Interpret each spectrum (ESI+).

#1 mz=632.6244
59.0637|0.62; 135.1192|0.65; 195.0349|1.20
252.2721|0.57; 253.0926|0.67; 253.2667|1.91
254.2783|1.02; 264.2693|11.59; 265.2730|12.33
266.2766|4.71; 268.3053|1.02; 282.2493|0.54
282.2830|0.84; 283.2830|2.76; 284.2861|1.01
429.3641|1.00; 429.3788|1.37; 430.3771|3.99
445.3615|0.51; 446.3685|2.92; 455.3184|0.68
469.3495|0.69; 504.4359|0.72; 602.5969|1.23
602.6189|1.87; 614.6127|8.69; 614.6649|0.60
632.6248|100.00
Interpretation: Ion formula probably C42H80NO2+. The selected precursor is its M+2 isotope peak. Observed at 8.6 min.

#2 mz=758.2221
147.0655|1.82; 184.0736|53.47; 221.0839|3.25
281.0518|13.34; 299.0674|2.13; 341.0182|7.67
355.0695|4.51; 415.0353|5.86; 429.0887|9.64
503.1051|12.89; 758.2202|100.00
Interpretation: Likely siloxane background ion. Observed at 8.7 min.

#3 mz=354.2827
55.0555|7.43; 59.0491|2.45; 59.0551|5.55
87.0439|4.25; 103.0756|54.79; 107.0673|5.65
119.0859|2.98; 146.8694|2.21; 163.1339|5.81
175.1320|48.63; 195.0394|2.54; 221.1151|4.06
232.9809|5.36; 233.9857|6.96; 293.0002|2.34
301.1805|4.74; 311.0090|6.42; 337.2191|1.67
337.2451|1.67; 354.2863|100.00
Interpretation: Ion formula probably C17H40NO6+. This scan alone may not settle the call. Observed at 8.8 min.

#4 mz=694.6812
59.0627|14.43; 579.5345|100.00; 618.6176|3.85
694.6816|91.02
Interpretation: Likely inorganic or metal-containing ion. Observed at 8.8 min.

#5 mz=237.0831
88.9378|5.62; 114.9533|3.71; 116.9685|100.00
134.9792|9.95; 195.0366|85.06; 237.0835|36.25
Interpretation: Probably not a sample metabolite as such: calcium adduct ion, CaC8H21O3S+. Observed at 8.8 min.

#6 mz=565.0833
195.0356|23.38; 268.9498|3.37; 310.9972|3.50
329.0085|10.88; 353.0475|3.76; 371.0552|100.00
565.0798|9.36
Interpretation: Candidate ion formulas, none certain: C27H22N2O8PS+ (score 0.10, explains 100%). Observed at 8.8 min.

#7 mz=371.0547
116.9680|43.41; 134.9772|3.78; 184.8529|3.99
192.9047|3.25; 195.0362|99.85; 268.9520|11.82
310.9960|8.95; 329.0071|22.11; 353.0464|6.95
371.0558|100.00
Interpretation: Likely metal adduct ion. Observed at 8.9 min.

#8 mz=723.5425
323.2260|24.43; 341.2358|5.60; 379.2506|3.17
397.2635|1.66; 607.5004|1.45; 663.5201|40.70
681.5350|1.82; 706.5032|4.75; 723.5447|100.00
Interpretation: Losses from the precursor: C2H4O2 to 663.5201. Candidate ion formulas, none certain: C41H76N2O6P+ (score 0.20, explains 91%). Observed at 8.9 min.

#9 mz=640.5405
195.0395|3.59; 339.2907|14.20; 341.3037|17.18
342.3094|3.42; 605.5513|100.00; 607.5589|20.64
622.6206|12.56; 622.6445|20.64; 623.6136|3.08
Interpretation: Likely inorganic or metal-containing ion. This scan alone may not settle the call. Observed at 8.9 min.

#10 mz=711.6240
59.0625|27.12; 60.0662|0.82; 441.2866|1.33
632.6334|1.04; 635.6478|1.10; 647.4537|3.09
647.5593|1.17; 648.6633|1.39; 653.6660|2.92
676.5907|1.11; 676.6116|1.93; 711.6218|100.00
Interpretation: Ion formula probably C42H83N2O6+. Another ion of the same compound would help confirm this. Observed at 9.1 min.

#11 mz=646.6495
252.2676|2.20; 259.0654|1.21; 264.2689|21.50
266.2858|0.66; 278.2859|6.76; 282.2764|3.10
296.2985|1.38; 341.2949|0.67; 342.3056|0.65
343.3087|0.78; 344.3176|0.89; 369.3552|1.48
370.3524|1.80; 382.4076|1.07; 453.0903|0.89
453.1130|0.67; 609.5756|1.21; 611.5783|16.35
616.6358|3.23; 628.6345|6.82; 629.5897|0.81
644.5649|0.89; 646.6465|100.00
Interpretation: The ion is C43H84NO2+. Likely class: Sphingolipids. This scan alone may not settle the call. Observed at 9.2 min.
Annotated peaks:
- 646.6465: C43H84NO2+ precursor
- 278.2859: C19H36N+
- 264.2689: C18H34N+
- 252.2676: C17H34N+

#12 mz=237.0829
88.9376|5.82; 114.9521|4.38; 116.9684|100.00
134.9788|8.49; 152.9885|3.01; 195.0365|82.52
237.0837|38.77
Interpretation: Probably not a sample metabolite as such: calcium adduct ion, CaC8H21O3S+. Observed at 9.2 min.

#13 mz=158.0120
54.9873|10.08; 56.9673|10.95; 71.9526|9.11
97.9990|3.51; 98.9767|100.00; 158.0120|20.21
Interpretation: Likely inorganic or metal-containing ion. Observed at 9.3 min.

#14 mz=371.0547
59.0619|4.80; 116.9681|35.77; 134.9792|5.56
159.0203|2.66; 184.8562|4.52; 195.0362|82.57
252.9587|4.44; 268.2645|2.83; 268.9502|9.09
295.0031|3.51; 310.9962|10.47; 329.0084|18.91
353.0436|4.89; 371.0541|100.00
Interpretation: Likely metal adduct ion. Observed at 9.3 min.

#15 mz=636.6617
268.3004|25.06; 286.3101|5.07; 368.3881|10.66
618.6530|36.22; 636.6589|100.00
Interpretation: Tentatively N-[(2S,3R)-3-hydroxyoctadecan-2-yl]tetracosanamide, CCCCCCCCCCCCCCCCCCCCCCCC(=O)NC(C)C(O)CCCCCCCCCCCCCCC or a related isomer (C42H85NO2, [M+H]+). Observed at 9.4 min.
Annotated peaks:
- 636.6589: C42H86NO2+ precursor
- 618.6530: C42H84NO+ (H2O lost)
- 368.3881: C24H50NO+
- 286.3101: C18H40NO+
- 268.3004: C18H38N+
Ranked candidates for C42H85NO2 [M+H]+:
- 0.53 N-[(2S,3R)-3-hydroxyoctadecan-2-yl]tetracosanamide, CCCCCCCCCCCCCCCCCCCCCCCC(=O)NC(C)C(O)CCCCCCCCCCCCCCC
- 0.05 N-(1-hydroxyoctadecan-2-yl)tetracosanamide, CCCCCCCCCCCCCCCCCCCCCCCC(=O)NC(CO)CCCCCCCCCCCCCCCC
- 0.42 other

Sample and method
Source: Homo sapiens
This injection: method: positive mode QTOF; material: fasted plasma; clinical group: bipolar disorder (type I)
Project: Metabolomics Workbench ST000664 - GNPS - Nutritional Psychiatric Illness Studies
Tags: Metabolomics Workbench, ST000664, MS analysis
